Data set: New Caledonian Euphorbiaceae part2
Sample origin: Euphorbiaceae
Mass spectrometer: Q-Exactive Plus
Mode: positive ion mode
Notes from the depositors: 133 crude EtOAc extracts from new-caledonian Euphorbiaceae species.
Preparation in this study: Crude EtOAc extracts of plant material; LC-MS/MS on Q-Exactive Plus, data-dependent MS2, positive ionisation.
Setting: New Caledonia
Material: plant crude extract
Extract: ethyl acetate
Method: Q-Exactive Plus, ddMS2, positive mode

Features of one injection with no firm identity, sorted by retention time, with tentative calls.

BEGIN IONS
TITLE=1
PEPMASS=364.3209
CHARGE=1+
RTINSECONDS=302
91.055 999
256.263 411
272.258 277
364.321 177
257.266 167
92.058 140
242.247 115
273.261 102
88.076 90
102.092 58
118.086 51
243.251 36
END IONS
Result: Small ions: 118.086 C5H12NO2+, 102.092 C5H12NO+, 91.055 C7H7+, 88.076 C4H10NO+. Often a marker: 91.055 (benzyl or tropylium); isomers are possible.

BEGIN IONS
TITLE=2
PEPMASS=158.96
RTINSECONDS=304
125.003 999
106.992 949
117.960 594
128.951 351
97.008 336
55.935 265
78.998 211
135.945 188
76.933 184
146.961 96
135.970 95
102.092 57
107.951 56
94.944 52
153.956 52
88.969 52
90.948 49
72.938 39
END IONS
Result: Probably not a sample metabolite as such: calcium adduct ion, CaC4H2NO2Na+.

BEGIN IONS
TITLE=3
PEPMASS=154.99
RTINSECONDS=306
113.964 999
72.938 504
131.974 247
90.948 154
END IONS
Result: Reads as inorganic or metal-containing ion.

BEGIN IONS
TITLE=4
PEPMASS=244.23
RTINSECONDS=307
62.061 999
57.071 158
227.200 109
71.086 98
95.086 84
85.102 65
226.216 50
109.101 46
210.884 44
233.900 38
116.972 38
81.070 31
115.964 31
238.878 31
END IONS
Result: Unassigned.

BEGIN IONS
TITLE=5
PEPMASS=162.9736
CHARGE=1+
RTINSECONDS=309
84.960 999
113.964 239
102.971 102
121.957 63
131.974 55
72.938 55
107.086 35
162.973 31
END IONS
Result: Reads as inorganic or metal-containing ion.

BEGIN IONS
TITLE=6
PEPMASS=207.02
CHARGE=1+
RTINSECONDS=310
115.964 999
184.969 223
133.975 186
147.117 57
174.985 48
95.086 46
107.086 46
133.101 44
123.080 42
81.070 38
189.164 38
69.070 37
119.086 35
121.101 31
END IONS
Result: Reads as inorganic or metal-containing ion. A better scan would help confirm this.

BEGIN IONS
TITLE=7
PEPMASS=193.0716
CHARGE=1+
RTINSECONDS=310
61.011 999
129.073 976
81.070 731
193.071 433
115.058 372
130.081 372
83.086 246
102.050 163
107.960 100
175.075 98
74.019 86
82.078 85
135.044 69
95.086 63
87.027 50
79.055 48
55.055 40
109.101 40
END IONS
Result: No confident match or formula.

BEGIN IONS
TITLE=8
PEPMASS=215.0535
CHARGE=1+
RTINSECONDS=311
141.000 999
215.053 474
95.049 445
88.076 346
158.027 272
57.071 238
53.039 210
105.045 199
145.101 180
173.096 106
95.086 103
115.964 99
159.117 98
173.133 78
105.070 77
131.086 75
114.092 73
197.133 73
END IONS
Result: Small ions: 105.045 C6H5N2+, 95.049 C6H7O+.

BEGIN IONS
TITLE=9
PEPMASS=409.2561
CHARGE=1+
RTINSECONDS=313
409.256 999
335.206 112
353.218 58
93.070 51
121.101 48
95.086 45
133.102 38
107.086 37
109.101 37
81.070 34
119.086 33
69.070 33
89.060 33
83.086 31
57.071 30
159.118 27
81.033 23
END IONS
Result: Small ions: 109.101 C8H13+, 107.086 C8H11+, 95.086 C7H11+, 93.070 C7H9+, 89.060 C4H9O2+, 81.070 C6H9+, 81.033 C5H5O+, 69.070 C5H9+. Often a marker: 89.060 (polyethylene glycol unit); isomers are possible.

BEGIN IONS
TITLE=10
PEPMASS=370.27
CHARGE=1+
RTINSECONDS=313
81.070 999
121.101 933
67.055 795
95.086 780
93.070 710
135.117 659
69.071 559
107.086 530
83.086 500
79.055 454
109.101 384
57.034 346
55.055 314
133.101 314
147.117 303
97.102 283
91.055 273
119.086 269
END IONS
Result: Small ions: 119.086 C9H11+, 109.101 C8H13+, 107.086 C8H11+, 97.102 C7H13+, 95.086 C7H11+, 93.070 C7H9+, 91.055 C7H7+, 83.086 C6H11+, 81.070 C6H9+, 79.055 C6H7+. Often a marker: 91.055 (benzyl or tropylium); isomers are possible.

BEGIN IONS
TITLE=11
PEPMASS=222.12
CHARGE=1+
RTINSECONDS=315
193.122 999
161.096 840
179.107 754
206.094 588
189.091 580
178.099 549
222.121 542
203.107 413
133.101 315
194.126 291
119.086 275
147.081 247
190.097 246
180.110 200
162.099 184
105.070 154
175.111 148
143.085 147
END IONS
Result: Ion formula C13H17O3+; adduct and structure open. The selected precursor is its M+1 isotope peak.

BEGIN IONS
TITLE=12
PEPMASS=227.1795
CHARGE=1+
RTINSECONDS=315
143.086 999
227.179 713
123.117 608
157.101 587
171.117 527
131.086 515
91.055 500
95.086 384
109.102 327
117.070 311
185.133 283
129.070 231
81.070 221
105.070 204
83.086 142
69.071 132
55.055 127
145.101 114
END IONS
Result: Small ions: 171.117 C13H15+, 157.101 C12H13+, 143.086 C11H11+, 131.086 C10H11+, 129.070 C10H9+, 117.070 C9H9+, 109.102 C8H13+, 105.070 C8H9+, 95.086 C7H11+, 91.055 C7H7+, 83.086 C6H11+, 81.070 C6H9+. Often a marker: 91.055 (benzyl or tropylium); isomers are possible.

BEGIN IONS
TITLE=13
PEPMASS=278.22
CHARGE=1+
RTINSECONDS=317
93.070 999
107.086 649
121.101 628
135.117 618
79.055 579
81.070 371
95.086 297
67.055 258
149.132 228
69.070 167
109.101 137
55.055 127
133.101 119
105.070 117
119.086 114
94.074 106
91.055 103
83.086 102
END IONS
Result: Ion formula probably C18H29O2+. The selected precursor is its M+1 isotope peak.

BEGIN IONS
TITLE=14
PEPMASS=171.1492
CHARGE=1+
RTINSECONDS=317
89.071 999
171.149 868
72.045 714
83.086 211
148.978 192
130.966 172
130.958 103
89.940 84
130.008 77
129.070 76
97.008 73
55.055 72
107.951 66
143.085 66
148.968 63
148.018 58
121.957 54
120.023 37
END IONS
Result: Small ions: 89.071 C3H9N2O+, 83.086 C6H11+, 72.045 C3H6NO+, 55.055 C4H7+.

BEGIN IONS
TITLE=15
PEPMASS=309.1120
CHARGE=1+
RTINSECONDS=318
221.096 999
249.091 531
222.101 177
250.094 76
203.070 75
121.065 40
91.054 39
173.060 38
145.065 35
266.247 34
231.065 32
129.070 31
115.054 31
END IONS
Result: Unassigned.

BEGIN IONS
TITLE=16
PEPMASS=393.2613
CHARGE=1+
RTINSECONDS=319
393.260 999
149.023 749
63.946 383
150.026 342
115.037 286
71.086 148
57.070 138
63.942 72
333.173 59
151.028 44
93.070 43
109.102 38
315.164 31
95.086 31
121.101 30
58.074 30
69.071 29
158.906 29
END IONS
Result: Small ions: 109.102 C8H13+, 93.070 C7H9+, 71.086 C5H11+.

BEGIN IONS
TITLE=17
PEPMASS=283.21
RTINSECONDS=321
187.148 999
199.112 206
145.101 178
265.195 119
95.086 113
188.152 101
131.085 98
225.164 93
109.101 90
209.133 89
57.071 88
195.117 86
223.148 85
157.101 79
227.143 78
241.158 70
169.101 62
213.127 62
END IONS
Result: Small ions: 109.101 C8H13+, 95.086 C7H11+.

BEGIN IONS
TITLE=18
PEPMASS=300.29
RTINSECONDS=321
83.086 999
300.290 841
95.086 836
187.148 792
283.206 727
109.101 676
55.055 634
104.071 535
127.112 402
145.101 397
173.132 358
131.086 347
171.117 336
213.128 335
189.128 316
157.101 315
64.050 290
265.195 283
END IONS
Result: Small ions: 127.112 C8H15O+, 104.071 C4H10NO2+, 95.086 C7H11+, 83.086 C6H11+.

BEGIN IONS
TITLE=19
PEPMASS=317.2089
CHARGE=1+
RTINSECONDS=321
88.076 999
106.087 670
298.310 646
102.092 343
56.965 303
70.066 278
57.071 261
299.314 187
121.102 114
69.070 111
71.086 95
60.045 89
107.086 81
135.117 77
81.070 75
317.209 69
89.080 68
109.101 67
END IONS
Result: Small ions: 109.101 C8H13+, 107.086 C8H11+, 106.087 C4H12NO2+, 102.092 C5H12NO+, 88.076 C4H10NO+, 81.070 C6H9+, 71.086 C5H11+, 70.066 C4H8N+, 69.070 C5H9+. Often a marker: 70.066 (proline immonium); isomers are possible.

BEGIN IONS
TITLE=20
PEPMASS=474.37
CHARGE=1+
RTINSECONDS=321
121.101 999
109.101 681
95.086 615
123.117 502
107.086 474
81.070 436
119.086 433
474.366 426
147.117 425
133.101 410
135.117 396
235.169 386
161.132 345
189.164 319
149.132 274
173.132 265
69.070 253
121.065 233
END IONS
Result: Small ions: 173.132 C13H17+, 161.132 C12H17+, 149.132 C11H17+, 121.065 C8H9O+, 119.086 C9H11+, 109.101 C8H13+, 107.086 C8H11+, 95.086 C7H11+, 81.070 C6H9+, 69.070 C5H9+.

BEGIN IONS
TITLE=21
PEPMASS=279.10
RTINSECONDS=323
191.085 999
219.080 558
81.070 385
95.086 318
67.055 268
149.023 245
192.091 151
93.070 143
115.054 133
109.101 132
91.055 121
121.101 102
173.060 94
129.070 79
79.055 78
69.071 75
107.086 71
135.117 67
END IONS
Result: Small ions: 129.070 C10H9+, 115.054 C9H7+, 109.101 C8H13+, 107.086 C8H11+, 95.086 C7H11+, 93.070 C7H9+, 91.055 C7H7+, 81.070 C6H9+, 79.055 C6H7+, 67.055 C5H7+.

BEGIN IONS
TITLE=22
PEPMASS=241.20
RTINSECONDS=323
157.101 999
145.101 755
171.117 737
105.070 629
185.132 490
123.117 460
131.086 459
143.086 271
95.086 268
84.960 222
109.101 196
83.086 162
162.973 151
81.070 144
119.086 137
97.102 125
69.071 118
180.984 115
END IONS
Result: Small ions: 109.101 C8H13+, 97.102 C7H13+, 95.086 C7H11+, 83.086 C6H11+, 81.070 C6H9+.

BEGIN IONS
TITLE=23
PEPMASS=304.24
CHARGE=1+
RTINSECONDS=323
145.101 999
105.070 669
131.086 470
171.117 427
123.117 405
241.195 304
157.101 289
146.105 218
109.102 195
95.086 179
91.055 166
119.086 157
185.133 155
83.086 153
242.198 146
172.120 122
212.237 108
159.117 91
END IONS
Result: Small ions: 171.117 C13H15+, 159.117 C12H15+, 157.101 C12H13+, 131.086 C10H11+, 119.086 C9H11+, 109.102 C8H13+, 105.070 C8H9+, 95.086 C7H11+, 91.055 C7H7+, 83.086 C6H11+. Often a marker: 91.055 (benzyl or tropylium); isomers are possible.

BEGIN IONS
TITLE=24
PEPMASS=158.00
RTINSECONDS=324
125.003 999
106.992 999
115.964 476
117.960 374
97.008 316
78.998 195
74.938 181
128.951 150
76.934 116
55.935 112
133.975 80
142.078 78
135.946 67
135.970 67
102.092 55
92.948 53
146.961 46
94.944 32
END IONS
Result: Reads as inorganic or metal-containing ion. A better scan would help confirm this.

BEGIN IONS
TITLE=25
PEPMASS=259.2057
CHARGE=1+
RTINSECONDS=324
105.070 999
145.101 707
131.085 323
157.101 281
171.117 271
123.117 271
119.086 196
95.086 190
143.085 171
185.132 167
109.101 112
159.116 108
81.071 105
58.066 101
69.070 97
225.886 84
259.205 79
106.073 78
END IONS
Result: Small ions: 171.117 C13H15+, 157.101 C12H13+, 143.085 C11H11+, 131.085 C10H11+, 119.086 C9H11+, 109.101 C8H13+, 105.070 C8H9+, 95.086 C7H11+, 69.070 C5H9+.
